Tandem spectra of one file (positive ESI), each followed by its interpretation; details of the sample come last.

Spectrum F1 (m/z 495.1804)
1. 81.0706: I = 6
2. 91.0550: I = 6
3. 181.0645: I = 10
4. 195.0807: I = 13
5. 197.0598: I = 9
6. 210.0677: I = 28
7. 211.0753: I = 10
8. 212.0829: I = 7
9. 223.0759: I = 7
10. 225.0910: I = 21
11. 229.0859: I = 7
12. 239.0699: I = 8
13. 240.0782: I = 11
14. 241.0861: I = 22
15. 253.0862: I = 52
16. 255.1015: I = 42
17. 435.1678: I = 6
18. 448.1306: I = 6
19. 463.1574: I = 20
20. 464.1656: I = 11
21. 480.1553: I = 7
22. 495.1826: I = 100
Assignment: C31H27O6+; most likely C31H26O6 as [M+H]+. No structure assigned. Energy setting: 27.5.
Chance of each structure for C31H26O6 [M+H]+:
- COc1ccc2c(ccc3c(-c4c(O)ccc5c4CCc4cc(O)cc(OC)c4-5)c(O)cc(OC)c32)c1: 0.21
- COc1cc(O)c2c(c1)CCc1cc(O)c(-c3c(O)cc(OC)c4c3ccc3cc(OC)ccc34)cc1-2: 0.09
- COc1ccc2c(ccc3c(-c4c(O)cc(OC)c5c4CCc4cc(O)ccc4-5)c(O)cc(OC)c32)c1: 0.06
- not listed: 0.64
Fragment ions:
- 495.1826 C31H27O6+ (precursor)
- 448.1306 C29H20O5+•
- 255.1015 C16H15O3+
- 253.0862 C16H13O3+
- 241.0861 C15H13O3+
- 240.0782 C15H12O3+•
- 229.0859 C14H13O3+
- 225.0910 C15H13O2+
- 223.0759 C15H11O2+
- 212.0829 C14H12O2+•
- 211.0753 C14H11O2+
- 210.0677 C14H10O2+•
- 197.0598 C13H9O2+
- 195.0807 C14H11O+
- 181.0645 C13H9O+
- 91.0550 C7H7+
- 81.0706 C6H9+

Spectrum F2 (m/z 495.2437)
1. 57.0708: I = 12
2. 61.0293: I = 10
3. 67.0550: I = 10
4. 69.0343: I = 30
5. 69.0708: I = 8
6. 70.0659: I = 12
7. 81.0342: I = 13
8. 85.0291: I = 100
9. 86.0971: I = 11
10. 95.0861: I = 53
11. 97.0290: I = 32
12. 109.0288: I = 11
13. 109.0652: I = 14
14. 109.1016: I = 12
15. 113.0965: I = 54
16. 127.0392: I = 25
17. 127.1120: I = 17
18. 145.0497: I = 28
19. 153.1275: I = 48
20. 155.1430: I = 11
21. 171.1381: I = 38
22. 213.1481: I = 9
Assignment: Precursor loses C12H20O10 to 171.1381. Low-mass fragments fit 171.1381 C10H19O2+, 155.1430 C10H19O+, 153.1275 C10H17O+, 127.1120 C8H15O+, 127.0392 C6H7O3+, 113.0965 C7H13O+, 109.1016 C8H13+, 109.0652 C7H9O+, 109.0288 C6H5O2+, 97.0290 C5H5O2+, 95.0861 C7H11+, 86.0971 C5H12N+, 85.0291 C4H5O2+, 81.0342 C5H5O+, 67.0550 C5H7+. No confident formula. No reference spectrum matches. Energy setting: 27.5.

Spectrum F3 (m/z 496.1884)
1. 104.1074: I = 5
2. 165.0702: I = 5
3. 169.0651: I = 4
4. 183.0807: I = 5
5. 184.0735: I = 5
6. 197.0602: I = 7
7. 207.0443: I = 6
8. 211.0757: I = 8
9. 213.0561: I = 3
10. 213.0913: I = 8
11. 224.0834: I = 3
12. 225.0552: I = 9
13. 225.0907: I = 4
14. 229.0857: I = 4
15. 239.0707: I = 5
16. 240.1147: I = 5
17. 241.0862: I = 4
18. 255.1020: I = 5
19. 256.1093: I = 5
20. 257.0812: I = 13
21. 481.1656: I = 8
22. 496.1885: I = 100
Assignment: Low-mass fragments fit 104.1074 C5H14NO+. Possible markers: 104.1074 (choline). No confident formula. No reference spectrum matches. Energy setting: 27.5.

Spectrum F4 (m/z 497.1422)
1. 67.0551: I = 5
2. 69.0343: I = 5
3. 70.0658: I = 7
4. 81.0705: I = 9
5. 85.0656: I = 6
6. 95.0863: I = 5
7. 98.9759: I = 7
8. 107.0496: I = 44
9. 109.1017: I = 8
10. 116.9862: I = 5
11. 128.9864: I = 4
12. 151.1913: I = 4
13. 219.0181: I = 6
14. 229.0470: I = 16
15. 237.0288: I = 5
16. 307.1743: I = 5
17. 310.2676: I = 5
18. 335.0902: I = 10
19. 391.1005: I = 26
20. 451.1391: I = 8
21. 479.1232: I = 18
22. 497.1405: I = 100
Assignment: Precursor loses CH2O2 to 451.1391, C6H10O5 to 335.0902. Low-mass fragments fit 109.1017 C8H13+, 107.0496 C7H7O+, 95.0863 C7H11+, 81.0705 C6H9+, 70.0658 C4H8N+. Possible markers: 70.0658 (proline immonium). No confident formula. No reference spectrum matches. Energy setting: 27.5.

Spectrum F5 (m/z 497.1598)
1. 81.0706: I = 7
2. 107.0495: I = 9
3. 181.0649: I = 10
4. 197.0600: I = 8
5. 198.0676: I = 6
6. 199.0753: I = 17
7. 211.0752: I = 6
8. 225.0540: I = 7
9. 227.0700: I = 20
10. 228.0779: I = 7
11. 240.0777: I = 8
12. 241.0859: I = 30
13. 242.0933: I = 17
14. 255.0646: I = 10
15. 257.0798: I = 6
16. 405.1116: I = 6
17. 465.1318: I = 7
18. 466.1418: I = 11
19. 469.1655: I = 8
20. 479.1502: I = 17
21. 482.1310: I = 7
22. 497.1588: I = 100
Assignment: Ion formula probably C30H25O7+. Class: Phenanthrenes and derivatives. Energy setting: 27.5.
Fragment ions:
- 497.1588 C30H25O7+ (precursor)
- 479.1502 C30H23O6+ (H2O lost)
- 469.1655 C29H25O6+ (CO lost)
- 466.1418 C29H22O6+•
- 241.0859 C15H13O3+
- 228.0779 C14H12O3+•
- 227.0700 C14H11O3+
- 211.0752 C14H11O2+
- 199.0753 C13H11O2+
- 198.0676 C13H10O2+•
- 197.0600 C13H9O2+
- 181.0649 C13H9O+
- 107.0495 C7H7O+
- 81.0706 C6H9+

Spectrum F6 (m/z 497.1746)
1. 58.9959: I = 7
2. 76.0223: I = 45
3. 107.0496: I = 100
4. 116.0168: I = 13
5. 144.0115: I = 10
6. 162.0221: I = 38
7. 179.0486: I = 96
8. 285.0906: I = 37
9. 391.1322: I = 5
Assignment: Formula candidates: C26H29N2O6S+ 0.58. Assuming C26H29N2O6S+: main product ions: 285.0906 C12H17N2O4S+, 179.0486 C5H11N2O3S+, 162.0221 C5H8NO3S+, 144.0115 C5H6NO2S+, 116.0168 C4H6NOS+, 107.0496 C7H7O+, 76.0223 C2H6NS+, 58.9959 C2H3S+. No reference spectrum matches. Energy setting: 27.5.

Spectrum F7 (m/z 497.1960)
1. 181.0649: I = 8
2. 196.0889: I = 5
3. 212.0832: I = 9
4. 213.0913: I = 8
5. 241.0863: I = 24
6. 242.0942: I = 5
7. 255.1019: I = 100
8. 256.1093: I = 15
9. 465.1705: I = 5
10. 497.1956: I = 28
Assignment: Ion formula probably C31H29O6+. Energy setting: 27.5.
Fragment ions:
- 497.1956 C31H29O6+ (precursor)
- 465.1705 C30H25O5+ (CH4O lost)
- 256.1093 C16H16O3+•
- 255.1019 C16H15O3+
- 241.0863 C15H13O3+
- 213.0913 C14H13O2+
- 181.0649 C13H9O+

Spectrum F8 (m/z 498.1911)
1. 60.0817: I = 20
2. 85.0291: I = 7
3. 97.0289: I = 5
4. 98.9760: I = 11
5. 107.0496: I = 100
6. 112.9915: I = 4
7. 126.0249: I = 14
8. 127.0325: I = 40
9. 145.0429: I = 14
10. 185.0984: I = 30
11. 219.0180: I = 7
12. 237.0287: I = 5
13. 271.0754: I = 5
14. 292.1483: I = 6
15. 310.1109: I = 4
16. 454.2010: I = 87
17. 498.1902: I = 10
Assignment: Low-mass fragments fit 107.0496 C7H7O+, 97.0289 C5H5O2+, 85.0291 C4H5O2+. No confident formula. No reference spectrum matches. Energy setting: 27.5.

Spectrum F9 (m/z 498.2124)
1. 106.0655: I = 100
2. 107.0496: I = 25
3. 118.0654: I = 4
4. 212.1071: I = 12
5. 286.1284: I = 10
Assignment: Ion formula probably C27H32NO8+. Energy setting: 27.5.
Fragment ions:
- 212.1071 C14H14NO+
- 118.0654 C8H8N+
- 107.0496 C7H7O+
- 106.0655 C7H8N+

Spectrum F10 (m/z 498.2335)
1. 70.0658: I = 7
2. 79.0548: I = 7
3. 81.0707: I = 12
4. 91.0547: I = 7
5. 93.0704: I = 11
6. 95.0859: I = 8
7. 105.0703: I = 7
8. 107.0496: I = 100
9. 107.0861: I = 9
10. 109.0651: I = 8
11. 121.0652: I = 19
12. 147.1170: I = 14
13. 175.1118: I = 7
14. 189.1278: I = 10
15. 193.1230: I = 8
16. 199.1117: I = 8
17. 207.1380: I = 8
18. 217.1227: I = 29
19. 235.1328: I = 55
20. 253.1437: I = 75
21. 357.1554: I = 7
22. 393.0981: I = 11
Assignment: Ion formula probably C24H36NO10+. Energy setting: 27.5.
Fragment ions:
- 357.1554 C17H25O8+
- 253.1437 C14H21O4+
- 235.1328 C14H19O3+
- 217.1227 C14H17O2+
- 207.1380 C13H19O2+
- 199.1117 C14H15O+
- 193.1230 C12H17O2+
- 189.1278 C13H17O+
- 175.1118 C12H15O+
- 147.1170 C11H15+
- 121.0652 C8H9O+
- 109.0651 C7H9O+
- 107.0861 C8H11+
- 107.0496 C7H7O+
- 105.0703 C8H9+
- 95.0859 C7H11+
- 93.0704 C7H9+
- 91.0547 C7H7+
- 81.0707 C6H9+
- 79.0548 C6H7+

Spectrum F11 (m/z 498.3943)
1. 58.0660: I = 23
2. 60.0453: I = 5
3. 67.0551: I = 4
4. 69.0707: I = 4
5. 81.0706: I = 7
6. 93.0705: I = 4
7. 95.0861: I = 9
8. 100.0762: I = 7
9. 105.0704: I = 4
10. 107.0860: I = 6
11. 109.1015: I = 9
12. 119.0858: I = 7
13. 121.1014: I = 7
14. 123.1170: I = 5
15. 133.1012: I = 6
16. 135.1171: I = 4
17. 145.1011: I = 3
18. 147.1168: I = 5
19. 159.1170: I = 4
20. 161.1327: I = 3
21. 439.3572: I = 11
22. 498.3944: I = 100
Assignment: C32H52NO3+; most likely C32H51NO3 as [M+H]+. No structure assigned. Energy setting: 27.5.
Fragment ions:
- 498.3944 C32H52NO3+ (precursor)
- 439.3572 C30H47O2+ (C2H5NO lost)
- 161.1327 C12H17+
- 159.1170 C12H15+
- 147.1168 C11H15+
- 145.1011 C11H13+
- 135.1171 C10H15+
- 133.1012 C10H13+
- 123.1170 C9H15+
- 121.1014 C9H13+
- 119.0858 C9H11+
- 109.1015 C8H13+
- 107.0860 C8H11+
- 105.0704 C8H9+
- 100.0762 C5H10NO+
- 95.0861 C7H11+
- 93.0705 C7H9+
- 81.0706 C6H9+
- 69.0707 C5H9+
- 67.0551 C5H7+
- 60.0453 C2H6NO+
- 58.0660 C3H8N+

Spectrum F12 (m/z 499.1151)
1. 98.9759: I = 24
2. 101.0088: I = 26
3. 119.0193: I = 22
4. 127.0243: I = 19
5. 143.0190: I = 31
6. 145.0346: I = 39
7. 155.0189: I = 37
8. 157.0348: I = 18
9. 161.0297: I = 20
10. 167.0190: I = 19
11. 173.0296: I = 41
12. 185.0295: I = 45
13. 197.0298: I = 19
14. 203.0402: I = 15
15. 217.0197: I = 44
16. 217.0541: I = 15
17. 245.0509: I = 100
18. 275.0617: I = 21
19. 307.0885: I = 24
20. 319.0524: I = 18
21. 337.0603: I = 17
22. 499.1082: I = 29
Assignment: Precursor loses C6H12O6 to 319.0524. Formula candidates: C22H24N2NaO8S+ 0.18. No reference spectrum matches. Energy setting: 27.5.

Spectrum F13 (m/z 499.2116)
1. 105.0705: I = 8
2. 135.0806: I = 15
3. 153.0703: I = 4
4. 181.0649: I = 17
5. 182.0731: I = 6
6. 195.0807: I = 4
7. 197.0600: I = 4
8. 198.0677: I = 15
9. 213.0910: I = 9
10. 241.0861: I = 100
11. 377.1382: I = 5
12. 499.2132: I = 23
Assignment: Ion formula probably C31H31O6+. Energy setting: 27.5.
Fragment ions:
- 499.2132 C31H31O6+ (precursor)
- 241.0861 C15H13O3+
- 213.0910 C14H13O2+
- 198.0677 C13H10O2+•
- 197.0600 C13H9O2+
- 195.0807 C14H11O+
- 181.0649 C13H9O+
- 153.0703 C12H9+
- 135.0806 C9H11O+
- 105.0705 C8H9+

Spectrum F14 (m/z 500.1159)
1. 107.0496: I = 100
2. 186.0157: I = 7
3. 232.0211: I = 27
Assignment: Low-mass fragments fit 107.0496 C7H7O+. Formula candidates: C20H26N3O8S2+ 0.11. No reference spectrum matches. Energy setting: 27.5.

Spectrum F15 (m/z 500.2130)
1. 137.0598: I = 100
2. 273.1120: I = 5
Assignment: [M+NH4]+ of C23H30O11; a weak lead is COc1cc(C(CO)C(O)c2ccc(OC3OC(CO)C(O)C(O)C3O)c(OC)c2)ccc1O or something close to it. Energy setting: 27.5.
Chance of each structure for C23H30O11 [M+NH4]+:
- Hovetrichoside A, COc1cc(C(CO)C(OC2OC(CO)C(O)C(O)C2O)c2ccc(O)c(OC)c2)ccc1O: 0.12
- COc1cc(C(CO)C(O)c2ccc(OC3OC(CO)C(O)C(O)C3O)c(OC)c2)ccc1O: 0.11
- not listed: 0.77
Fragment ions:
- 137.0598 C8H9O2+

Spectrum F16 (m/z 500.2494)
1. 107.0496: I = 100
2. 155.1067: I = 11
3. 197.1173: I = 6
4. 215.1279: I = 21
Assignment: Formula candidates: C24H38NO10+ 0.87. If right, neutral C24H34O10, [M+NH4]+. Assuming C24H38NO10+: main product ions: 215.1279 C11H19O4+, 197.1173 C11H17O3+, 155.1067 C9H15O2+, 107.0496 C7H7O+. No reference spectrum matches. Energy setting: 27.5.

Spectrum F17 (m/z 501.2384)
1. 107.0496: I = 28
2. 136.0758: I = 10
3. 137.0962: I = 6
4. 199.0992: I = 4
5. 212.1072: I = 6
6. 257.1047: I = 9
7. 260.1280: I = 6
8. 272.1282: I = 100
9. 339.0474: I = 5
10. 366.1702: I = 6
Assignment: Ion formula probably C30H33N2O5+. Energy setting: 27.5.
Fragment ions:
- 366.1702 C22H24NO4+
- 272.1282 C16H18NO3+
- 260.1280 C15H18NO3+
- 212.1072 C14H14NO+
- 137.0962 C9H13O+
- 136.0758 C8H10NO+
- 107.0496 C7H7O+

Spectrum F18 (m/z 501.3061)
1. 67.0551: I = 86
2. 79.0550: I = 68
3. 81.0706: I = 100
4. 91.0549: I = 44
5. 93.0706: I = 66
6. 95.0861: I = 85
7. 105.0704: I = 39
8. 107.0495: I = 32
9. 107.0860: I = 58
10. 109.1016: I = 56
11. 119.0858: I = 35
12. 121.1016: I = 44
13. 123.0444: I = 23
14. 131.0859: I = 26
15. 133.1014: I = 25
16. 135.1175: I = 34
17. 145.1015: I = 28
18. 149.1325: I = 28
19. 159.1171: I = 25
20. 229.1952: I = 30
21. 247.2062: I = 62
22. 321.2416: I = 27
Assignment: Low-mass fragments fit 159.1171 C12H15+, 149.1325 C11H17+, 145.1015 C11H13+, 135.1175 C10H15+, 133.1014 C10H13+, 131.0859 C10H11+, 123.0444 C7H7O2+, 121.1016 C9H13+, 119.0858 C9H11+, 109.1016 C8H13+, 107.0860 C8H11+, 107.0495 C7H7O+, 105.0704 C8H9+, 95.0861 C7H11+, 93.0706 C7H9+, 91.0549 C7H7+, 81.0706 C6H9+, 79.0550 C6H7+. Possible markers: 91.0549 (benzyl or tropylium). No confident formula. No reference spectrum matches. Energy setting: 27.5.

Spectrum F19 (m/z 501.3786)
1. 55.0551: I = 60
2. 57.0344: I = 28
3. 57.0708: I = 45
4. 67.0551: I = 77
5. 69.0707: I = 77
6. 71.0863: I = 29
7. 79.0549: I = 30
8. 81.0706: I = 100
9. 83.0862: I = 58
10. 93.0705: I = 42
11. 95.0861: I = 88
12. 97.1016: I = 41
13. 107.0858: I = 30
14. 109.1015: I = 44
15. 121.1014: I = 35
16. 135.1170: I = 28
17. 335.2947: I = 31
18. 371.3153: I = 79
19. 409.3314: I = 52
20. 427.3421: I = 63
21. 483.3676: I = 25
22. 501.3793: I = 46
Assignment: Low-mass fragments fit 135.1170 C10H15+, 121.1014 C9H13+, 109.1015 C8H13+, 107.0858 C8H11+, 97.1016 C7H13+, 95.0861 C7H11+, 93.0705 C7H9+, 83.0862 C6H11+, 81.0706 C6H9+, 79.0549 C6H7+, 71.0863 C5H11+. No confident formula. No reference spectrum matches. Energy setting: 27.5.

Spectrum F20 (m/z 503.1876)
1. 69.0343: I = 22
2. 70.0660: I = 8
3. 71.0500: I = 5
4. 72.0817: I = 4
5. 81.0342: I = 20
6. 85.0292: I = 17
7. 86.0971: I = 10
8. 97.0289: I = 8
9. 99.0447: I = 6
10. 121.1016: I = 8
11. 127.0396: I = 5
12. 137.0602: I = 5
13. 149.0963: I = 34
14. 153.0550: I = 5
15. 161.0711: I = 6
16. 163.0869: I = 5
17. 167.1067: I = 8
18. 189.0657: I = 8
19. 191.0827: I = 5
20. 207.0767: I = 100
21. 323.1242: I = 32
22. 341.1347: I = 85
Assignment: C21H31N2O12+; most likely C21H30N2O12 as [M+H]+. No structure assigned. Energy setting: 27.5.
Fragment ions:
- 341.1347 C15H21N2O7+
- 323.1242 C15H19N2O6+
- 207.0767 C10H11N2O3+
- 191.0827 C10H11N2O2+
- 189.0657 C10H9N2O2+
- 167.1067 C10H15O2+
- 163.0869 C9H11N2O+
- 161.0711 C9H9N2O+
- 153.0550 C8H9O3+
- 149.0963 C10H13O+
- 137.0602 C8H9O2+
- 127.0396 C6H7O3+
- 121.1016 C9H13+
- 99.0447 C5H7O2+
- 97.0289 C5H5O2+
- 86.0971 C5H12N+
- 85.0292 C4H5O2+
- 81.0342 C5H5O+
- 72.0817 C4H10N+
- 71.0500 C4H7O+
- 70.0660 C4H8N+
- 69.0343 C4H5O+

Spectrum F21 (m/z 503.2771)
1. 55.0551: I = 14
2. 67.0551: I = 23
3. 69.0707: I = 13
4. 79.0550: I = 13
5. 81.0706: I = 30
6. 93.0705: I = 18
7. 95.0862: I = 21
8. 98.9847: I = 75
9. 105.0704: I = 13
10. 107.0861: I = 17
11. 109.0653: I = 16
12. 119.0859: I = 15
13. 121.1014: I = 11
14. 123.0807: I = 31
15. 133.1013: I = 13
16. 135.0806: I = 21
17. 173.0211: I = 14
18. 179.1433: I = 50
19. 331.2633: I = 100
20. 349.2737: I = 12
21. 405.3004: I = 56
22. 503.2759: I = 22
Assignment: Ion formula probably C25H44O8P+. Energy setting: 27.5.
Fragment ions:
- 503.2759 C25H44O8P+ (precursor)
- 405.3004 C25H41O4+ (H3PO4 lost)
- 349.2737 C22H37O3+
- 331.2633 C22H35O2+
- 179.1433 C12H19O+
- 173.0211 C3H10O6P+
- 135.0806 C9H11O+
- 133.1013 C10H13+
- 123.0807 C8H11O+
- 121.1014 C9H13+
- 119.0859 C9H11+
- 109.0653 C7H9O+
- 107.0861 C8H11+
- 105.0704 C8H9+
- 98.9847 H4O4P+
- 95.0862 C7H11+
- 93.0705 C7H9+
- 81.0706 C6H9+
- 79.0550 C6H7+
- 69.0707 C5H9+
- 67.0551 C5H7+
- 55.0551 C4H7+

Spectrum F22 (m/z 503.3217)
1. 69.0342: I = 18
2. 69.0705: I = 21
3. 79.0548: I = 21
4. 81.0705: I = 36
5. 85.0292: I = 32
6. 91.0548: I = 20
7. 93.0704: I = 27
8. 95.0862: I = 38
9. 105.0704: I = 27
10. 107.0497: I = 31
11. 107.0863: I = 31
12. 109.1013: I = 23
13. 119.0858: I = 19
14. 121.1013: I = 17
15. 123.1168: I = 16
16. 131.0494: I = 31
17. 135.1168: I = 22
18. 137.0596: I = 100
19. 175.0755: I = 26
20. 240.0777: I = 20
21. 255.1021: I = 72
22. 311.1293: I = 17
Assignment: Low-mass fragments fit 135.1168 C10H15+, 123.1168 C9H15+, 121.1013 C9H13+, 119.0858 C9H11+, 109.1013 C8H13+, 107.0863 C8H11+, 107.0497 C7H7O+, 105.0704 C8H9+, 95.0862 C7H11+, 93.0704 C7H9+, 91.0548 C7H7+, 85.0292 C4H5O2+, 81.0705 C6H9+, 79.0548 C6H7+, 69.0705 C5H9+, 69.0342 C4H5O+. Possible markers: 91.0548 (benzyl or tropylium). No confident formula. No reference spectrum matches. Energy setting: 27.5.

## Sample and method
Source given for the study: Bletilla striata
Instrument: Q Exactive
Study: Reference metabolome of Bletilla striata, several tissues, redundant spectra removed
